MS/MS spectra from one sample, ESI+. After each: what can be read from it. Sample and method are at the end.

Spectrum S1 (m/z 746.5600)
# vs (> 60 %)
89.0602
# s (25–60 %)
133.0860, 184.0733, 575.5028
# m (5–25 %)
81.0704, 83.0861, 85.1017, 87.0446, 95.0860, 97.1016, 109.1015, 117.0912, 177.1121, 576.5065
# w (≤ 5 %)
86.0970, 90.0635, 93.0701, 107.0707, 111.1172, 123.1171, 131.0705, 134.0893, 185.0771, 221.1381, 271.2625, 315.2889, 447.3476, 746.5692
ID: By mass alone: 109.1015 C8H13+, 97.1016 C7H13+, 95.0860 C7H11+, 89.0602 C4H9O2+, 87.0446 C4H7O2+, 85.1017 C6H13+, 83.0861 C6H11+, 81.0704 C6H9+. Often a marker: 89.0602 (polyethylene glycol unit); isomers are possible. No confident formula. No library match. RT 5.6 min.

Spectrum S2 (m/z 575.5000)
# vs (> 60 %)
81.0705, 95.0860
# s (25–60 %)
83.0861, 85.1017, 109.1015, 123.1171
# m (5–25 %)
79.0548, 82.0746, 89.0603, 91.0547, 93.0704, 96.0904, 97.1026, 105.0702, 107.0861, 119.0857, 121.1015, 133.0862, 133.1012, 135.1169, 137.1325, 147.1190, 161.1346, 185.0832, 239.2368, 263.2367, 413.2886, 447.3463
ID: Tentative composition C37H67O4+. The call may need more than this one scan. RT 5.6 min.
Peaks:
  79.0548 C6H7+
  81.0705 C6H9+
  83.0861 C6H11+
  85.1017 C6H13+
  91.0547 C7H7+
  93.0704 C7H9+
  95.0860 C7H11+
  97.1026 C7H13+
  105.0702 C8H9+
  107.0861 C8H11+
  109.1015 C8H13+
  119.0857 C9H11+
  121.1015 C9H13+
  123.1171 C9H15+
  133.1012 C10H13+
  135.1169 C10H15+
  137.1325 C10H17+
  239.2368 C16H31O+
  263.2367 C18H31O+
  447.3463 C28H47O4+

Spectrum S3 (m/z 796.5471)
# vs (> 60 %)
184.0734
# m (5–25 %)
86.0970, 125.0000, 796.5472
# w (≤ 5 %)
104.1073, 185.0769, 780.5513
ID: C44H79NO9P+; most likely C44H78NO9P as [M+H]+. No structure assigned. RT 5.6 min.
Peaks:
  86.0970 C5H12N+
  125.0000 C2H6O4P+
  184.0734 C5H15NO4P+
  796.5472 C44H79NO9P+ precursor

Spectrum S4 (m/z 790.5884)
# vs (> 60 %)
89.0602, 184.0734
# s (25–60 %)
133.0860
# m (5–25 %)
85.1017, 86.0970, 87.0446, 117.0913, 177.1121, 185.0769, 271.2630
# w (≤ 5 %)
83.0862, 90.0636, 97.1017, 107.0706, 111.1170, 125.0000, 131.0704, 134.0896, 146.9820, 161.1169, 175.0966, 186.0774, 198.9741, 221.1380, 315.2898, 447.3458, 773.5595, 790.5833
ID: By mass alone: 89.0602 C4H9O2+, 87.0446 C4H7O2+, 86.0970 C5H12N+, 85.1017 C6H13+. Often a marker: 89.0602 (polyethylene glycol unit); isomers are possible. No confident formula. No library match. RT 5.6 min.

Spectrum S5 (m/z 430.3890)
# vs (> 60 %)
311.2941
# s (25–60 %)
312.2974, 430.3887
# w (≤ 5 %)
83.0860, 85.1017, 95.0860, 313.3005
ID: Tentatively bis(2-hydroxyethyl)-methyl-(2-octadecanoyloxyethyl)azanium, CCCCCCCCCCCCCCCCCC(=O)OCC[N+](C)(CCO)CCO or a related isomer (C25H52NO4, [M]+). RT 5.6 min.
Candidates, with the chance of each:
  62% bis(2-hydroxyethyl)-methyl-(2-octadecanoyloxyethyl)azanium, CCCCCCCCCCCCCCCCCC(=O)OCC[N+](C)(CCO)CCO as [M]+
  4% 2-(2-prop-2-enoxyethoxy)ethyl octadecanoate, C=CCOCCOCCOC(=O)CCCCCCCCCCCCCCCCC as [M+NH4]+
  3% 2-[2-[2-(methylamino)ethoxy]ethoxy]ethyl octadecanoate, CCCCCCCCCCCCCCCCCC(=O)OCCOCCOCCNC as [M+H]+
  31% none of these
Peaks:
  311.2941 C20H39O2+
  430.3887 C25H52NO4+ precursor

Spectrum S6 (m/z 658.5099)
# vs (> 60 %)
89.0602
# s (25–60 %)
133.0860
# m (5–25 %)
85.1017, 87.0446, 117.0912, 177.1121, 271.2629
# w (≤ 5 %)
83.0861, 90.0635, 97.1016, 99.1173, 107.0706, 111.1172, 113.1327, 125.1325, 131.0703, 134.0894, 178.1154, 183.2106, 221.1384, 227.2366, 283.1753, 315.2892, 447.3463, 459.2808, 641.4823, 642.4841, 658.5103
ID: Tentatively C13-Alcohol-10-ethoxylate, CCCCCCCCCCCCCOCCOCCOCCOCCOCCOCCOCCOCCOCCOCCO or a related isomer (C33H68O11, [M+NH4]+). RT 5.6 min.
Candidates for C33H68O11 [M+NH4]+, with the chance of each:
  41% C13-Alcohol-10-ethoxylate, CCCCCCCCCCCCCOCCOCCOCCOCCOCCOCCOCCOCCOCCOCCO
  5% CC(C)CCCCCCCCCCOCCOCCOCCOCCOCCOCCOCCOCCOCCOCCO
  54% none of these
Peaks:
  85.1017 C6H13+
  87.0446 C4H7O2+
  89.0602 C4H9O2+
  97.1016 C7H13+
  117.0912 C6H13O2+
  133.0860 C6H13O3+
  177.1121 C8H17O4+
  221.1384 C10H21O5+
  271.2629 C17H35O2+
  641.4823 C33H69O11+ (loss of NH3)
  658.5103 C33H72NO11+ precursor

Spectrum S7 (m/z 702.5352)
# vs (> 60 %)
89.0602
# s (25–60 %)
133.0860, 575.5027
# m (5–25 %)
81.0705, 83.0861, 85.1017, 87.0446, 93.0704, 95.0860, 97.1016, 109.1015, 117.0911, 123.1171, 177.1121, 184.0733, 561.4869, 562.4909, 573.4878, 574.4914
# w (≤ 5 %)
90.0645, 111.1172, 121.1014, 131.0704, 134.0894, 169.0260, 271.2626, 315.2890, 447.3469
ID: C35H76NO12+; most likely C35H72O12 as [M+NH4]+. No structure assigned. RT 5.6 min.
Candidates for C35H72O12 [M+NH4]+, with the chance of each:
  47% CCCCCCCCCCCCCOCCOCCOCCOCCOCCOCCOCCOCCOCCOCCOCCO
  4% CC(C)CCCCCCCCCCOCCOCCOCCOCCOCCOCCOCCOCCOCCOCCOCCO
  49% none of these
Peaks:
  81.0705 C6H9+
  83.0861 C6H11+
  85.1017 C6H13+
  87.0446 C4H7O2+
  89.0602 C4H9O2+
  93.0704 C7H9+
  95.0860 C7H11+
  97.1016 C7H13+
  109.1015 C8H13+
  117.0911 C6H13O2+
  121.1014 C9H13+
  123.1171 C9H15+
  133.0860 C6H13O3+
  177.1121 C8H17O4+
  271.2626 C17H35O2+
  315.2890 C19H39O3+

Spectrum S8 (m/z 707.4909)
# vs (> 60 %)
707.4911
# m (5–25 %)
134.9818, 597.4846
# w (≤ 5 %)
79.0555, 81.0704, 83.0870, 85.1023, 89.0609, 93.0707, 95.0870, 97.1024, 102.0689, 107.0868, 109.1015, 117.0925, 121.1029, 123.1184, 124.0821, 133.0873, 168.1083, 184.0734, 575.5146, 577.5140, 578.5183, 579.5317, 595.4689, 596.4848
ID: Tentative composition C35H72NaO12+. Another ion of the same compound would help confirm this. RT 5.7 min.

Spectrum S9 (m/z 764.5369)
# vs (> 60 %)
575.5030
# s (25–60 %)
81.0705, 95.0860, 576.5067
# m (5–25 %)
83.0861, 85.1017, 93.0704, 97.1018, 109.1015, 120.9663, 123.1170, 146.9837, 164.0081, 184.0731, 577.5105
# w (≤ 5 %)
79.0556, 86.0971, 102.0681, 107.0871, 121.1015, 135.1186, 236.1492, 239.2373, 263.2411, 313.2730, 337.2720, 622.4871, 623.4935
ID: By mass alone: 123.1170 C9H15+, 109.1015 C8H13+, 97.1018 C7H13+, 95.0860 C7H11+, 93.0704 C7H9+, 85.1017 C6H13+, 83.0861 C6H11+, 81.0705 C6H9+. No confident formula. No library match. RT 5.7 min.

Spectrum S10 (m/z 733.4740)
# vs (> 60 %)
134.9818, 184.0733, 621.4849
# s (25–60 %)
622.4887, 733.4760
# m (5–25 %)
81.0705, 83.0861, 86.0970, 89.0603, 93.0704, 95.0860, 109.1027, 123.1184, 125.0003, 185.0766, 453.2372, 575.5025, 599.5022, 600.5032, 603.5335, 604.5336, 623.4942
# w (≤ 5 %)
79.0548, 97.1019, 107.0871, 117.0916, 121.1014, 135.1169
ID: By mass alone: 95.0860 C7H11+, 93.0704 C7H9+, 89.0603 C4H9O2+, 86.0970 C5H12N+, 83.0861 C6H11+, 81.0705 C6H9+. No confident formula. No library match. RT 5.7 min.

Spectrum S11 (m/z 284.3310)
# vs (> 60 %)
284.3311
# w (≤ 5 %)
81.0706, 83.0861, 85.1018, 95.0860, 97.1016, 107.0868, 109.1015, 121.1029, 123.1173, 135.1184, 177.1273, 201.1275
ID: The ion is C19H42N+. RT 5.7 min.

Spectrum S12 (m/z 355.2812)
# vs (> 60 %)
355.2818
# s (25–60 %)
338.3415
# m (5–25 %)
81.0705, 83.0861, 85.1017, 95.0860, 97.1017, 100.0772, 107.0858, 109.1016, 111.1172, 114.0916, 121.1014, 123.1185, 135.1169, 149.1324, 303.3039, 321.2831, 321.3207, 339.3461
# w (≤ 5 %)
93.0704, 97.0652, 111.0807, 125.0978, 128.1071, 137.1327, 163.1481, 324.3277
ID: Tentative composition C19H40NaO4+. Another ion of the same compound would help confirm this. RT 5.7 min.
Peaks:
  81.0705 C6H9+
  83.0861 C6H11+
  85.1017 C6H13+
  93.0704 C7H9+
  95.0860 C7H11+
  97.0652 C6H9O+
  97.1017 C7H13+
  107.0858 C8H11+
  109.1016 C8H13+
  111.0807 C7H11O+
  111.1172 C8H15+
  121.1014 C9H13+
  135.1169 C10H15+
  137.1327 C10H17+
  149.1324 C11H17+
  163.1481 C12H19+
  355.2818 C19H40NaO4+ precursor

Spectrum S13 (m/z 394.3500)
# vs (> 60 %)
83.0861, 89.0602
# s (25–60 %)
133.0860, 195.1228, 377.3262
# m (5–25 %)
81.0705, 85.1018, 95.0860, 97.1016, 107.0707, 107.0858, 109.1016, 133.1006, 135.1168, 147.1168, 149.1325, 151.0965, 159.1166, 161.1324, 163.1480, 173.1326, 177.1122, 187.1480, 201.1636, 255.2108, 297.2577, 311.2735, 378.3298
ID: Tentative composition C21H48NO5+. A better scan would help confirm this. RT 5.7 min.
Candidates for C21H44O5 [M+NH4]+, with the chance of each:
  21% 2-[2-[2-(2-tridecoxyethoxy)ethoxy]ethoxy]ethanol, CCCCCCCCCCCCCOCCOCCOCCOCCO
  3% 2-[2-[2-[2-(11-methyldodecoxy)ethoxy]ethoxy]ethoxy]ethanol, CC(C)CCCCCCCCCCOCCOCCOCCOCCO
  76% none of these
Peaks:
  81.0705 C6H9+
  83.0861 C6H11+
  85.1018 C6H13+
  95.0860 C7H11+
  97.1016 C7H13+
  107.0707 C4H11O3+
  107.0858 C8H11+
  109.1016 C8H13+
  133.1006 C10H13+
  135.1168 C10H15+
  147.1168 C11H15+
  149.1325 C11H17+
  151.0965 C6H15O4+
  159.1166 C12H15+
  161.1324 C12H17+
  163.1480 C12H19+
  173.1326 C13H17+
  187.1480 C14H19+
  195.1228 C8H19O5+
  201.1636 C15H21+
  377.3262 C21H45O5+ (loss of NH3)

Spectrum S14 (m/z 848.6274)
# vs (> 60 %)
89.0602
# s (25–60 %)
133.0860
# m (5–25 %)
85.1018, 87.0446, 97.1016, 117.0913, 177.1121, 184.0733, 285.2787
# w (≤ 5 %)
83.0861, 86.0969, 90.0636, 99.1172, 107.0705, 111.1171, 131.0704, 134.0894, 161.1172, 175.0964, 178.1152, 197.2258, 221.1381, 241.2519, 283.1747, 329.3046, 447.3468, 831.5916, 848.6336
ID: C42H90NO15+; most likely C42H86O15 as [M+NH4]+. No structure assigned. RT 5.7 min.
Candidates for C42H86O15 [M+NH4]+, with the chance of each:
  47% CCCCCCCCCCCCCCOCCOCCOCCOCCOCCOCCOCCOCCOCCOCCOCCOCCOCCOCCO
  53% none of these
Peaks:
  83.0861 C6H11+
  85.1018 C6H13+
  87.0446 C4H7O2+
  89.0602 C4H9O2+
  97.1016 C7H13+
  117.0913 C6H13O2+
  131.0704 C6H11O3+
  133.0860 C6H13O3+
  177.1121 C8H17O4+
  184.0733 C9H12O4+•
  285.2787 C18H37O2+
  848.6336 C42H90NO15+ precursor

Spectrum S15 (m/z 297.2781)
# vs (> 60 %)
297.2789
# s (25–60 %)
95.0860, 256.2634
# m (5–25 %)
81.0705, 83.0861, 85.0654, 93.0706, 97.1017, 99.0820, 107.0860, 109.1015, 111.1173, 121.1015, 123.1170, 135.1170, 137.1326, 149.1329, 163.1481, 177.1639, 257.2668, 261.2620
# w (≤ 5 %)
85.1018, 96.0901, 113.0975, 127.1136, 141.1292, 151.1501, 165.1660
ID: C19H37O2+; most likely C19H36O2 as [M+H]+. No structure assigned. RT 5.7 min.
Peaks:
  81.0705 C6H9+
  83.0861 C6H11+
  85.0654 C5H9O+
  85.1018 C6H13+
  93.0706 C7H9+
  95.0860 C7H11+
  97.1017 C7H13+
  107.0860 C8H11+
  109.1015 C8H13+
  111.1173 C8H15+
  113.0975 C7H13O+
  121.1015 C9H13+
  123.1170 C9H15+
  135.1170 C10H15+
  137.1326 C10H17+
  149.1329 C11H17+
  163.1481 C12H19+
  297.2789 C19H37O2+ precursor

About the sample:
Acquired on: Q-Exactive
Study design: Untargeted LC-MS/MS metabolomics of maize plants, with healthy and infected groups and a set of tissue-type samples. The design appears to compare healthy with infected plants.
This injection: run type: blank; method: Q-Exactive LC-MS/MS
Project: 3D-Maize I
